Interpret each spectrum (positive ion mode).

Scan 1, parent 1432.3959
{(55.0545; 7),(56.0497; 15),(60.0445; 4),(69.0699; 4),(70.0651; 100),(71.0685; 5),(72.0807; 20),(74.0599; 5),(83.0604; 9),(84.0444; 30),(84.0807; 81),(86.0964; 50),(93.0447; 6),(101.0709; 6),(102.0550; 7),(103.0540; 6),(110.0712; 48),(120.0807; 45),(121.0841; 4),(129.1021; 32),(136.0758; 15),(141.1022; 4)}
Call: By mass alone: 136.0758 C8H10NO+, 129.1021 C6H13N2O+, 120.0807 C8H10N+, 110.0712 C5H8N3+, 103.0540 C8H7+, 102.0550 C4H8NO2+, 101.0709 C4H9N2O+, 93.0447 C5H5N2+, 86.0964 C5H12N+, 84.0807 C5H10N+, 84.0444 C4H6NO+, 83.0604 C4H7N2+, 72.0807 C4H10N+, 70.0651 C4H8N+, 56.0497 C3H6N+, 55.0545 C4H7+. Eluted at 295 s.

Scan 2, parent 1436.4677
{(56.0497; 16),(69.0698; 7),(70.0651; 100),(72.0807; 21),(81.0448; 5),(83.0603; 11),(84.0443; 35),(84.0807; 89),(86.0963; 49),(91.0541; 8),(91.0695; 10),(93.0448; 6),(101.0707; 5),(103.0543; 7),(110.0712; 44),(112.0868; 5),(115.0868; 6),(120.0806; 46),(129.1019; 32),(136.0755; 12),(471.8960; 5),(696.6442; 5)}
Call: By mass alone: 136.0755 C8H10NO+, 129.1019 C6H13N2O+, 120.0806 C8H10N+, 115.0868 C5H11N2O+, 110.0712 C5H8N3+, 103.0543 C8H7+, 101.0707 C4H9N2O+, 93.0448 C5H5N2+, 91.0541 C7H7+, 86.0963 C5H12N+, 84.0807 C5H10N+, 84.0443 C4H6NO+, 83.0603 C4H7N2+, 81.0448 C4H5N2+, 72.0807 C4H10N+, 70.0651 C4H8N+, 69.0698 C5H9+, 56.0497 C3H6N+. Eluted at 293 s.

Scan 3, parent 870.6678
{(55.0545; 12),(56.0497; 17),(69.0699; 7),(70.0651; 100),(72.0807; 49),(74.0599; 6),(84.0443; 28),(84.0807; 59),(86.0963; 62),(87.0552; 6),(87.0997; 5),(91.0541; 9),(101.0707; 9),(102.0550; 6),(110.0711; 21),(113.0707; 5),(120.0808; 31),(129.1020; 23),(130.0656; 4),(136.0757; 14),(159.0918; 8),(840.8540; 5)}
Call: By mass alone: 159.0918 C10H11N2+, 136.0757 C8H10NO+, 129.1020 C6H13N2O+, 120.0808 C8H10N+, 110.0711 C5H8N3+, 102.0550 C4H8NO2+, 101.0707 C4H9N2O+, 91.0541 C7H7+, 87.0552 C3H7N2O+, 86.0963 C5H12N+, 84.0807 C5H10N+, 84.0443 C4H6NO+, 74.0599 C3H8NO+, 72.0807 C4H10N+, 70.0651 C4H8N+, 69.0699 C5H9+, 56.0497 C3H6N+, 55.0545 C4H7+. Eluted at 296 s.

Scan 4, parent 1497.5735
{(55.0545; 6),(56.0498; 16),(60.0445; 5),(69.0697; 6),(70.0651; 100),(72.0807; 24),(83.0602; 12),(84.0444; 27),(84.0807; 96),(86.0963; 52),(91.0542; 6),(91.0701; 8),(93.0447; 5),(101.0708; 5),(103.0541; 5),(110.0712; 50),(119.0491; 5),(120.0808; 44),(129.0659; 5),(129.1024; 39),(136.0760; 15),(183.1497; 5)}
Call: By mass alone: 136.0760 C8H10NO+, 129.1024 C6H13N2O+, 120.0808 C8H10N+, 110.0712 C5H8N3+, 103.0541 C8H7+, 91.0542 C7H7+, 86.0963 C5H12N+, 84.0807 C5H10N+, 84.0444 C4H6NO+, 83.0602 C4H7N2+, 72.0807 C4H10N+, 70.0651 C4H8N+, 69.0697 C5H9+, 56.0498 C3H6N+, 55.0545 C4H7+. Eluted at 297 s.

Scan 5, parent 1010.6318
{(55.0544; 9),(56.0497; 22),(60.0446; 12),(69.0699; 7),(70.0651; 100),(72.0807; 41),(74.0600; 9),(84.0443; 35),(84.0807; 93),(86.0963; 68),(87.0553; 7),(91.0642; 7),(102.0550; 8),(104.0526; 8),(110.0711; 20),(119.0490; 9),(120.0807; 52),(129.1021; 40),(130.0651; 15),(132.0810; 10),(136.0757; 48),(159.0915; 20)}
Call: By mass alone: 159.0915 C10H11N2+, 136.0757 C8H10NO+, 132.0810 C9H10N+, 130.0651 C9H8N+, 129.1021 C6H13N2O+, 120.0807 C8H10N+, 110.0711 C5H8N3+, 102.0550 C4H8NO2+, 87.0553 C3H7N2O+, 86.0963 C5H12N+, 84.0807 C5H10N+, 84.0443 C4H6NO+, 74.0600 C3H8NO+, 72.0807 C4H10N+, 70.0651 C4H8N+, 69.0699 C5H9+, 60.0446 C2H6NO+, 56.0497 C3H6N+, 55.0544 C4H7+. Eluted at 298 s.

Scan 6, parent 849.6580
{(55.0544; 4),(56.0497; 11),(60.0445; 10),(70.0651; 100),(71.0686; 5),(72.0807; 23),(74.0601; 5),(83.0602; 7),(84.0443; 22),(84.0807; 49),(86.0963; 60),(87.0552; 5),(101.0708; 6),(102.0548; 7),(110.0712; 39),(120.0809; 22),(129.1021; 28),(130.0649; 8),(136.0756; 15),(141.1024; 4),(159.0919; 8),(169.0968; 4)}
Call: By mass alone: 159.0919 C10H11N2+, 136.0756 C8H10NO+, 130.0649 C9H8N+, 129.1021 C6H13N2O+, 120.0809 C8H10N+, 110.0712 C5H8N3+, 102.0548 C4H8NO2+, 101.0708 C4H9N2O+, 87.0552 C3H7N2O+, 86.0963 C5H12N+, 84.0807 C5H10N+, 84.0443 C4H6NO+, 83.0602 C4H7N2+, 72.0807 C4H10N+, 70.0651 C4H8N+, 60.0445 C2H6NO+, 56.0497 C3H6N+. Eluted at 291 s.

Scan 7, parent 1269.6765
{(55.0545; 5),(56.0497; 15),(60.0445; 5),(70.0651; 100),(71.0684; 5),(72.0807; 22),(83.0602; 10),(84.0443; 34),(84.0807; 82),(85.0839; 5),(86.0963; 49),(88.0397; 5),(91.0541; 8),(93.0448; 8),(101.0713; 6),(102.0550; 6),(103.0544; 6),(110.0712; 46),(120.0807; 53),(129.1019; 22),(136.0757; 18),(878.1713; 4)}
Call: By mass alone: 136.0757 C8H10NO+, 129.1019 C6H13N2O+, 120.0807 C8H10N+, 110.0712 C5H8N3+, 103.0544 C8H7+, 102.0550 C4H8NO2+, 101.0713 C4H9N2O+, 93.0448 C5H5N2+, 91.0541 C7H7+, 86.0963 C5H12N+, 84.0807 C5H10N+, 84.0443 C4H6NO+, 83.0602 C4H7N2+, 72.0807 C4H10N+, 70.0651 C4H8N+, 56.0497 C3H6N+. Eluted at 293 s.

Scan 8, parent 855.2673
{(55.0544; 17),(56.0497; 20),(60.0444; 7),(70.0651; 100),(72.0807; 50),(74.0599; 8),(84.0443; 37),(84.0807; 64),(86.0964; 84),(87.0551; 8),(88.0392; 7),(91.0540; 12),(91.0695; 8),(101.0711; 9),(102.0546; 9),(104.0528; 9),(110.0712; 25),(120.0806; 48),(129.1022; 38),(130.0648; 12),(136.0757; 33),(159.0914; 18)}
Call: By mass alone: 159.0914 C10H11N2+, 136.0757 C8H10NO+, 130.0648 C9H8N+, 129.1022 C6H13N2O+, 120.0806 C8H10N+, 110.0712 C5H8N3+, 102.0546 C4H8NO2+, 101.0711 C4H9N2O+, 91.0540 C7H7+, 88.0392 C3H6NO2+, 87.0551 C3H7N2O+, 86.0964 C5H12N+, 84.0807 C5H10N+, 84.0443 C4H6NO+, 74.0599 C3H8NO+, 72.0807 C4H10N+, 70.0651 C4H8N+, 60.0444 C2H6NO+, 56.0497 C3H6N+, 55.0544 C4H7+. Eluted at 297 s.

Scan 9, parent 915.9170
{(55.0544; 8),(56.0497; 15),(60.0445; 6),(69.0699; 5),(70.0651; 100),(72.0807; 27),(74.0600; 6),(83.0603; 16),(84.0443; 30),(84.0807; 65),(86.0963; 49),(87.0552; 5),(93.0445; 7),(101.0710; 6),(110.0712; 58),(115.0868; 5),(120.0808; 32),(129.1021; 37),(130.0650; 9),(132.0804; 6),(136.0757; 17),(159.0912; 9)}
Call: By mass alone: 159.0912 C10H11N2+, 136.0757 C8H10NO+, 132.0804 C9H10N+, 130.0650 C9H8N+, 129.1021 C6H13N2O+, 120.0808 C8H10N+, 115.0868 C5H11N2O+, 110.0712 C5H8N3+, 101.0710 C4H9N2O+, 93.0445 C5H5N2+, 87.0552 C3H7N2O+, 86.0963 C5H12N+, 84.0807 C5H10N+, 84.0443 C4H6NO+, 83.0603 C4H7N2+, 74.0600 C3H8NO+, 72.0807 C4H10N+, 70.0651 C4H8N+, 69.0699 C5H9+, 60.0445 C2H6NO+, 56.0497 C3H6N+, 55.0544 C4H7+. Eluted at 294 s.

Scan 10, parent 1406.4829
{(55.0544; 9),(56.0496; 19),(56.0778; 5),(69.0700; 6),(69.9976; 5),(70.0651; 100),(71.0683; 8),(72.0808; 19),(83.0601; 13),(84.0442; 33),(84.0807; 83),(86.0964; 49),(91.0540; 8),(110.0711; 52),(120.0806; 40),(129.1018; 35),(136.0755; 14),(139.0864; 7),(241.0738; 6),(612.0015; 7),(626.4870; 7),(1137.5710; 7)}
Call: By mass alone: 139.0864 C7H11N2O+, 136.0755 C8H10NO+, 129.1018 C6H13N2O+, 120.0806 C8H10N+, 110.0711 C5H8N3+, 91.0540 C7H7+, 86.0964 C5H12N+, 84.0807 C5H10N+, 84.0442 C4H6NO+, 83.0601 C4H7N2+, 72.0808 C4H10N+, 70.0651 C4H8N+, 69.0700 C5H9+, 56.0496 C3H6N+, 55.0544 C4H7+. Eluted at 295 s.

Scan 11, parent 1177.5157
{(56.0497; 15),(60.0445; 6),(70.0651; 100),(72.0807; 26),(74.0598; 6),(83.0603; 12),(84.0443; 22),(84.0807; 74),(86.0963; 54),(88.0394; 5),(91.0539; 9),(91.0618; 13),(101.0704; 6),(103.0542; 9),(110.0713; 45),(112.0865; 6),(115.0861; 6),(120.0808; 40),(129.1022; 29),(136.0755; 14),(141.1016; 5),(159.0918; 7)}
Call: By mass alone: 159.0918 C10H11N2+, 136.0755 C8H10NO+, 129.1022 C6H13N2O+, 120.0808 C8H10N+, 115.0861 C5H11N2O+, 112.0865 C5H10N3+, 110.0713 C5H8N3+, 103.0542 C8H7+, 101.0704 C4H9N2O+, 91.0539 C7H7+, 88.0394 C3H6NO2+, 86.0963 C5H12N+, 84.0807 C5H10N+, 84.0443 C4H6NO+, 83.0603 C4H7N2+, 74.0598 C3H8NO+, 72.0807 C4H10N+, 70.0651 C4H8N+, 60.0445 C2H6NO+, 56.0497 C3H6N+. Eluted at 292 s.

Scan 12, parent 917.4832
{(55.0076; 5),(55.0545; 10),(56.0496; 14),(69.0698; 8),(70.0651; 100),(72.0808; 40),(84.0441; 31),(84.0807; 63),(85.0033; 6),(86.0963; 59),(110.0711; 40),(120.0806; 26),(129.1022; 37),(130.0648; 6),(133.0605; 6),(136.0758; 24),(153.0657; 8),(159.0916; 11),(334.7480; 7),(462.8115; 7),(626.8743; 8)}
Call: By mass alone: 159.0916 C10H11N2+, 153.0657 C7H9N2O2+, 136.0758 C8H10NO+, 130.0648 C9H8N+, 129.1022 C6H13N2O+, 120.0806 C8H10N+, 110.0711 C5H8N3+, 86.0963 C5H12N+, 84.0807 C5H10N+, 84.0441 C4H6NO+, 72.0808 C4H10N+, 70.0651 C4H8N+, 69.0698 C5H9+, 56.0496 C3H6N+, 55.0545 C4H7+. Eluted at 296 s.

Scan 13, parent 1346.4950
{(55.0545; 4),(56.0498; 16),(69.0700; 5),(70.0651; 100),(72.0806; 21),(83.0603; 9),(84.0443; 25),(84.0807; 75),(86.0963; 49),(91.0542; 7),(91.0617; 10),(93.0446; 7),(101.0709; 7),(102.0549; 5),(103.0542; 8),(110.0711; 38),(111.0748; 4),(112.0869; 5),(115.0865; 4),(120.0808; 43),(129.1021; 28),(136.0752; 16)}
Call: By mass alone: 136.0752 C8H10NO+, 129.1021 C6H13N2O+, 120.0808 C8H10N+, 112.0869 C5H10N3+, 110.0711 C5H8N3+, 103.0542 C8H7+, 102.0549 C4H8NO2+, 101.0709 C4H9N2O+, 93.0446 C5H5N2+, 91.0542 C7H7+, 86.0963 C5H12N+, 84.0807 C5H10N+, 84.0443 C4H6NO+, 83.0603 C4H7N2+, 72.0806 C4H10N+, 70.0651 C4H8N+, 69.0700 C5H9+, 56.0498 C3H6N+. Eluted at 294 s.

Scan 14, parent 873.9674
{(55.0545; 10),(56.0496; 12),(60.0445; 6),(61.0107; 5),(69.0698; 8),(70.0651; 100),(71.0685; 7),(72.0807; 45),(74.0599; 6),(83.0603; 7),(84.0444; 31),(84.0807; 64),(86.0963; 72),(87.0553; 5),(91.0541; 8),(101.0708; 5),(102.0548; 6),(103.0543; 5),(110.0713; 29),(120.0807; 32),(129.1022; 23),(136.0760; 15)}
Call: By mass alone: 136.0760 C8H10NO+, 129.1022 C6H13N2O+, 120.0807 C8H10N+, 110.0713 C5H8N3+, 103.0543 C8H7+, 102.0548 C4H8NO2+, 91.0541 C7H7+, 87.0553 C3H7N2O+, 86.0963 C5H12N+, 84.0807 C5H10N+, 84.0444 C4H6NO+, 83.0603 C4H7N2+, 74.0599 C3H8NO+, 72.0807 C4H10N+, 70.0651 C4H8N+, 69.0698 C5H9+, 60.0445 C2H6NO+, 56.0496 C3H6N+, 55.0545 C4H7+. Eluted at 298 s.

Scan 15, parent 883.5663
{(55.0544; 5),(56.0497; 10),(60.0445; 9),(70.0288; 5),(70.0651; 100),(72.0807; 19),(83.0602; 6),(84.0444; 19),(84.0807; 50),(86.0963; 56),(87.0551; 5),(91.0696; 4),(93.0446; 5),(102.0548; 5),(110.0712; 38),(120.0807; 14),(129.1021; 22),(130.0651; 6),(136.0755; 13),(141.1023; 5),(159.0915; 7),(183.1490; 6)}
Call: By mass alone: 159.0915 C10H11N2+, 141.1023 C7H13N2O+, 136.0755 C8H10NO+, 130.0651 C9H8N+, 129.1021 C6H13N2O+, 120.0807 C8H10N+, 110.0712 C5H8N3+, 102.0548 C4H8NO2+, 93.0446 C5H5N2+, 86.0963 C5H12N+, 84.0807 C5H10N+, 84.0444 C4H6NO+, 83.0602 C4H7N2+, 72.0807 C4H10N+, 70.0651 C4H8N+, 60.0445 C2H6NO+, 56.0497 C3H6N+, 55.0544 C4H7+. Eluted at 294 s.

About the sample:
Species: Mus musculus
MS platform: Q Exactive
Preparation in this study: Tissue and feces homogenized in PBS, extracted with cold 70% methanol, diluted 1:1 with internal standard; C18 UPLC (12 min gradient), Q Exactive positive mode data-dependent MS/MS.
Extract: 70% methanol
Genotype: wild type
Material: feces
Title: BAAT knockout mouse metabolome
MassIVE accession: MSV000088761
